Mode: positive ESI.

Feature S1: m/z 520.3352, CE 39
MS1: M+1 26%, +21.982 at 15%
strong (>30%): 104.1060 [C5H14NO+] 184.0716 [C5H15NO4P+]
medium (5-30%): 124.9981 [C2H6O4P+] 185.0742
weak (<5%): 105.1091 114.0642 146.9790 166.0608 [C5H13NO3P+] 283.2601 [C18H35O2+] 313.2705
C26H51NO7P+; most likely C26H50NO7P as [M+H]+. No structure assigned. Eluted at 4.1 min.

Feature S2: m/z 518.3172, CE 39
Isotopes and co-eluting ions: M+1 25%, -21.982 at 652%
strong (>30%): 104.1058 [C5H14NO+] 184.0715 [C5H15NO4P+]
medium (5-30%): 124.9983 [C2H6O4P+] 146.9796 185.0743
weak (<5%): 102.0905 105.1093 166.0621 283.2601 313.2701
C26H49NO7P+; most likely C26H48NO7P as [M+H]+. No structure assigned. Eluted at 4.1 min.

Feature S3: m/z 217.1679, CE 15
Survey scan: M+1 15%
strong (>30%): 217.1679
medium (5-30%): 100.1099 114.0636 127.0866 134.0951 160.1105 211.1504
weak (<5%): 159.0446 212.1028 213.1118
Tentative composition C14H21N2+. Eluted at 4.2 min.

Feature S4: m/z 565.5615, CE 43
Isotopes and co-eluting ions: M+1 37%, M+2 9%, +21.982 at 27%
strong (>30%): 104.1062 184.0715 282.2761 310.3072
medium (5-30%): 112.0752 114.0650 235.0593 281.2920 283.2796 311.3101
Formula candidates: C36H73N2O2+ (score 0.33, explains 54%). Small ions: 114.0650 C4H8N3O+, 112.0752 C6H10NO+, 104.1062 C5H14NO+. Commonly read as 104.1062 (choline), though other structures fit. Eluted at 4.2 min.

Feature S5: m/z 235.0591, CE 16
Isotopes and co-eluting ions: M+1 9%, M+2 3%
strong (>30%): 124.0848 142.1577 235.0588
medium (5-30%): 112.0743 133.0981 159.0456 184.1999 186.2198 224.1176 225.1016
No annotation. Eluted at 4.2 min.

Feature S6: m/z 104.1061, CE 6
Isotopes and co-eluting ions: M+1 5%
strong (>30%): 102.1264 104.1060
Composition C5H14NO+; not identified further. Possibly formed in the source. Eluted at 4.2 min.

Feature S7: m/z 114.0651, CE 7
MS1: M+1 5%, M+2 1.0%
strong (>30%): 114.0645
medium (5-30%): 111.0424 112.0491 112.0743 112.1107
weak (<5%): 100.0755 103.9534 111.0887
Small ions: 112.0491 C4H6N3O+. Eluted at 4.2 min.

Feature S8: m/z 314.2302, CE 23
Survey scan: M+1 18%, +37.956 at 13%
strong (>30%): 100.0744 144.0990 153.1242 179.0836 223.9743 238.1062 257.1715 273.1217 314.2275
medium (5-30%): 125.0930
Not annotated. Eluted at 4.2 min.

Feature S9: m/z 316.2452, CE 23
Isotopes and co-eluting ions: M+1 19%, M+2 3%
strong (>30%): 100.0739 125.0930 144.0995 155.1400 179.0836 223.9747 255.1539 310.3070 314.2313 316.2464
Tentative composition C17H34NO4+. This scan alone may not settle the call. Much of the strong signal is not assigned to this ion. Eluted at 4.3 min.

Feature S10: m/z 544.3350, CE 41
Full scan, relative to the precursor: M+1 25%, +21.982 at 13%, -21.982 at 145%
strong (>30%): 104.1058 [C5H14NO+] 184.0714 282.2766 [C18H36NO+]
medium (5-30%): 102.0900 [C5H12NO+] 114.0634 124.9990 146.9796 [C2H5NaO4P+] 185.0742 281.2920 283.2803
Tentative composition C26H52NNaO7P+. Likely class: Glycerophospholipids. This ion alone may not settle the call. Eluted at 4.3 min.

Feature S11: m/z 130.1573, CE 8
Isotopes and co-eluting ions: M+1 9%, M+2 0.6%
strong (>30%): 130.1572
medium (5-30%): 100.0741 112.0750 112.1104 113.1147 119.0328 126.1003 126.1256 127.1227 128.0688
Unassigned. Eluted at 4.3 min.

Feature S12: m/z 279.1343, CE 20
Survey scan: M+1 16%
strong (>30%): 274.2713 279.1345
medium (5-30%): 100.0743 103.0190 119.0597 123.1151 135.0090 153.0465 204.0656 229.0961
Small ions: 123.1151 C9H15+, 119.0597 C7H7N2+. Eluted at 4.3 min.

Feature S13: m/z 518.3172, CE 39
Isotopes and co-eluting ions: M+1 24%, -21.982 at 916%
strong (>30%): 104.1060 [C5H14NO+] 184.0716 [C5H15NO4P+]
medium (5-30%): 124.9986 [C2H6O4P+] 185.0748
weak (<5%): 105.1090 146.9801 166.0608 [C5H13NO3P+] 313.2712
C26H49NO7P+; most likely C26H48NO7P as [M+H]+. No structure assigned. Eluted at 4.3 min.

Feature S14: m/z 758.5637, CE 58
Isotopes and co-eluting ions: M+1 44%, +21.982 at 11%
strong (>30%): 184.0715 [C5H15NO4P+]
medium (5-30%): 104.1056 [C5H14NO+] 124.9983 [C2H6O4P+]
weak (<5%): 120.9641 146.9804 185.0742
C42H81NO8P+; most likely C42H80NO8P as [M+H]+. No structure assigned. Eluted at 4.4 min.

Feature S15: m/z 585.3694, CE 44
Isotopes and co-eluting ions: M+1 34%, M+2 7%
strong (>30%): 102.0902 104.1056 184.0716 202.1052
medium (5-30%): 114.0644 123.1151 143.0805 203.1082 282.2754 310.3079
Small ions: 123.1151 C9H15+, 114.0644 C4H8N3O+, 104.1056 C5H14NO+. Commonly read as 104.1056 (choline), though other structures fit. Eluted at 4.4 min.

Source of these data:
Sample origin: Homo sapiens
Acquired on: Agilent 6550 QTOF
Method: HILIC positive mode
Material: follicular fluid
Run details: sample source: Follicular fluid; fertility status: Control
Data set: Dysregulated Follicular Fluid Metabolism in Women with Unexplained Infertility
